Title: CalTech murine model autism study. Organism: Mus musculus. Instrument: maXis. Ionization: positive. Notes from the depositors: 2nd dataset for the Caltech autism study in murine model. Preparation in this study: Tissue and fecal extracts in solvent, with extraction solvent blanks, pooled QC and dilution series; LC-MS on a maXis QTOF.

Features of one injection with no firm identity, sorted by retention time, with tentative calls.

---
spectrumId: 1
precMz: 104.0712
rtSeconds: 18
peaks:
- [86.0608, 27, "C4H8NO+ (loss of H2O)"]
- [87.0444, 58, "C4H7O2+ (loss of NH3)"]
- [89.8858, 3]
- [104.0715, 100, "precursor"]
-> Ion formula C4H10NO2+; adduct and structure open. Confidence 1.00.
Possible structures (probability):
gamma-Butyrolactone, O=C1CCCO1 as [M+NH4]+ (0.30)
3-amino-3-hydroxybutanal, CC(N)(O)CC=O as [M+H]+ (0.10)
HBA, CC(O)CC(N)=O as [M+H]+ (0.10)
gamma-Aminobutyric acid, NCCCC(=O)O as [M+H]+ (0.08)
other (0.42)

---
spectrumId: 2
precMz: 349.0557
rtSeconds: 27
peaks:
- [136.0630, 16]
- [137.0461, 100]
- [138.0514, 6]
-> Tentatively Inosine-5'-monophosphate, O=c1nc[nH]c2c1ncn2C1OC(COP(=O)(O)O)C(O)C1O (C10H13N4O8P, [M+H]+). Likely class: Purine nucleotides. Confidence 0.68.
Possible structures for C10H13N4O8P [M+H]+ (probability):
Inosine-5'-monophosphate, O=c1nc[nH]c2c1ncn2C1OC(COP(=O)(O)O)C(O)C1O (0.68)
other (0.32)

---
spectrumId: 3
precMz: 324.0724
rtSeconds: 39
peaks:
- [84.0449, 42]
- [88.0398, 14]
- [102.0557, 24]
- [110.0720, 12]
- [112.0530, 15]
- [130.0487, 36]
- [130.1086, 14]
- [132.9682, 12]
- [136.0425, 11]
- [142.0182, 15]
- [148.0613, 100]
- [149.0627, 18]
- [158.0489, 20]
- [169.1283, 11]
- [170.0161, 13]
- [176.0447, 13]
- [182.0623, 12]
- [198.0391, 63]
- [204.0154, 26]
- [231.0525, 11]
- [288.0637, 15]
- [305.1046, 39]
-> Unknown.
